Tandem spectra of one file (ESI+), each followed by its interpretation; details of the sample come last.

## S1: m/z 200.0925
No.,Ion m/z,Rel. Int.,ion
1,154.087,999,C8H12NO2+ loss of CH2O2
2,200.092,395,C9H14NO4+ (precursor)
3,182.082,274,C9H12NO3+ loss of H2O
4,140.071,175,C7H10NO2+ loss of C2H4O2
5,138.092,169,C8H12NO+ loss of CH2O3
6,86.097,158,C5H12N+ loss of C4H2O4
7,131.975,154,
8,126.092,147,C7H12NO+ loss of C2H2O3
9,70.066,114,C4H8N+ loss of C5H6O4
10,128.951,106,
11,136.076,104,C8H10NO+ loss of CH2O2 + H2O
12,130.050,92,C5H8NO3+ loss of C4H6O
13,96.045,84,C5H6NO+ loss of C4H8O3
14,155.090,82,
ID: Ion formula probably C9H14NO4+. Observed at 34 s.

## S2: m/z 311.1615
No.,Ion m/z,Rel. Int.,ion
1,293.150,999,C15H21N2O4+ loss of H2O
2,311.161,250,C15H23N2O5+ (precursor)
3,294.153,215,
4,84.081,110,C5H10N+
5,275.139,100,C15H19N2O3+ loss of 2 H2O
6,257.129,62,C15H17N2O2+ loss of 3 H2O
7,70.066,60,C4H8N+
8,194.028,50,
9,207.113,48,C11H15N2O2+ loss of C4H8O3
10,221.129,45,C12H17N2O2+ loss of C3H6O3
11,120.081,44,C8H10N+ loss of C7H13NO5
12,229.134,40,C14H17N2O+ loss of CH6O4
13,129.103,38,
14,86.097,37,
ID: Ion formula probably C15H23N2O5+. Observed at 127 s.

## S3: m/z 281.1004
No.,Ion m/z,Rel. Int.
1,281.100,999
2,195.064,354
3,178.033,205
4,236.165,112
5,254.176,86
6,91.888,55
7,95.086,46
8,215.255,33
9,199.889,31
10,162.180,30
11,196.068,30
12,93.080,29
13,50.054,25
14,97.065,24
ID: Ion formula probably C12H18NaO6+. Observed at 224 s.

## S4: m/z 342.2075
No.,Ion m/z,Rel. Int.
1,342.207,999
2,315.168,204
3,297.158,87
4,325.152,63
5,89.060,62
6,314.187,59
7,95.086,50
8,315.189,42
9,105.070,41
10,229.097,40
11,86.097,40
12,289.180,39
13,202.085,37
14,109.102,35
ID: Small ions: 109.102 C8H13+, 105.070 C8H9+, 95.086 C7H11+, 89.060 C4H9O2+, 86.097 C5H12N+. Possible markers: 89.060 (polyethylene glycol unit), 86.097 (leucine or isoleucine immonium). Observed at 200 s.

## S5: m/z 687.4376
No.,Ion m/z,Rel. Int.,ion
1,344.223,999,C21H30NO3+
2,86.097,494,C5H12N+
3,135.044,308,C8H7O2+
4,345.226,260,
5,200.953,134,
6,64.978,117,
7,91.888,92,
8,611.371,74,
9,112.076,74,C6H10NO+
10,670.068,68,
11,554.227,66,
12,197.854,66,
13,84.081,65,C5H10N+
14,460.233,65,
ID: C42H59N2O6+; most likely C21H29NO3 as [2M+H]+. No structure assigned. Class: Benzodioxoles. This ion alone may not settle the call. Observed at 340 s.

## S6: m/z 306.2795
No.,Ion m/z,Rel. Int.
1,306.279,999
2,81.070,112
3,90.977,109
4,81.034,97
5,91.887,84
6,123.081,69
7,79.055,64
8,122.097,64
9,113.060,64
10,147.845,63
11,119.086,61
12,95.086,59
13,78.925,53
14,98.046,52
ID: Ion formula probably C20H36NO+. Observed at 420 s.

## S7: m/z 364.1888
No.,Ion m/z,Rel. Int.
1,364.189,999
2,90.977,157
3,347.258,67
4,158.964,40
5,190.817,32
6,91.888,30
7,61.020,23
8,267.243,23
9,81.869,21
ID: The ion is C21H27NNaO3+. This ion alone may not settle the call. Observed at 330 s.

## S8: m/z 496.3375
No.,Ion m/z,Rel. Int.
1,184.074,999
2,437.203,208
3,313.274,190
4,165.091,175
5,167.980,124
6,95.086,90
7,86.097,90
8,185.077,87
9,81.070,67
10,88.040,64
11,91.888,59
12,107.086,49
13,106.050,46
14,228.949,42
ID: Small ions: 165.091 C10H13O2+, 95.086 C7H11+, 88.040 C3H6NO2+, 86.097 C5H12N+, 81.070 C6H9+. Observed at 312 s.

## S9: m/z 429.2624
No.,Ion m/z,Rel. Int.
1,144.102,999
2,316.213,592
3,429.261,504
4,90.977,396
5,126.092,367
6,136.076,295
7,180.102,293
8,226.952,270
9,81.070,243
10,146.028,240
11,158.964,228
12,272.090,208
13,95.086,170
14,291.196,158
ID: Small ions: 144.102 C7H14NO2+, 136.076 C8H10NO+, 126.092 C7H12NO+, 95.086 C7H11+, 81.070 C6H9+. Possible markers: 136.076 (tyrosine immonium). Observed at 221 s.

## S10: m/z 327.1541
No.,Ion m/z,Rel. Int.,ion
1,227.103,999,C10H15N2O4+ loss of C5H8O2
2,327.155,894,C15H23N2O6+ (precursor)
3,101.060,143,C5H9O2+
4,264.873,134,
5,84.081,130,C5H10N+
6,70.065,111,C4H8N+
7,127.039,94,C6H7O3+
8,127.050,90,C5H7N2O2+
9,228.106,87,
10,116.071,70,C5H10NO2+
11,86.096,68,C5H12N+
12,55.055,66,C4H7+
13,130.087,61,C6H12NO2+ loss of C9H11NO4
14,208.884,48,
ID: Ion formula probably C15H23N2O6+. Observed at 45 s.

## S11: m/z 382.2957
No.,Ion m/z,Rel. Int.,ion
1,301.217,999,C20H29O2+ loss of C2H11NO2
2,187.149,732,C14H19+ loss of C8H21NO4
3,133.102,696,C10H13+
4,207.139,647,C13H19O2+ loss of C9H21NO2
5,159.117,635,C12H15+
6,81.070,493,C6H9+
7,95.086,480,C7H11+
8,93.070,458,C7H9+
9,145.102,437,C11H13+
10,107.086,368,C8H11+
11,121.101,360,C9H13+
12,105.070,336,C8H9+
13,131.086,327,C10H11+
14,227.180,320,
ID: C22H40NO4+; most likely C22H36O4 as [M+NH4]+. No structure assigned. Observed at 255 s.

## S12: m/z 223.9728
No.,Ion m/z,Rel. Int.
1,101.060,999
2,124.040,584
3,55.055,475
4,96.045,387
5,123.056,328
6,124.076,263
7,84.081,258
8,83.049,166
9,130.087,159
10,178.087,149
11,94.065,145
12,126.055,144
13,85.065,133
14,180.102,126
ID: No annotation. Observed at 17 s.

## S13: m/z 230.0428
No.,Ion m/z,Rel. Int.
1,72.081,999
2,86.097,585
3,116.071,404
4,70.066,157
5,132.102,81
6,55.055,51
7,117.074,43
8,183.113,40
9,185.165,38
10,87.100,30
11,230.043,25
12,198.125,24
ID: Ion formula probably C10H9NNaO4+. This ion alone may not settle the call. Some main peaks are unassigned, so the spectrum may be mixed. Observed at 51 s.

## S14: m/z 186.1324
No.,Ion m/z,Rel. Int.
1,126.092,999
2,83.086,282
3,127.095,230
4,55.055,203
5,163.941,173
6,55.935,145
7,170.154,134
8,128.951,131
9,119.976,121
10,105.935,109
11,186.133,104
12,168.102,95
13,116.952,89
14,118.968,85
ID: Ion formula probably C9H17N2O2+. What was isolated is the M+1 isotope of that ion. Observed at 115 s.

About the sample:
Organism: Homo sapiens
Acquired on: Q Exactive
This injection: material: feces; extract: methanol-water (1:1); material form: aqueous; method: Q Exactive, C18 reverse phase, positive mode; treatment: vegan diet
Data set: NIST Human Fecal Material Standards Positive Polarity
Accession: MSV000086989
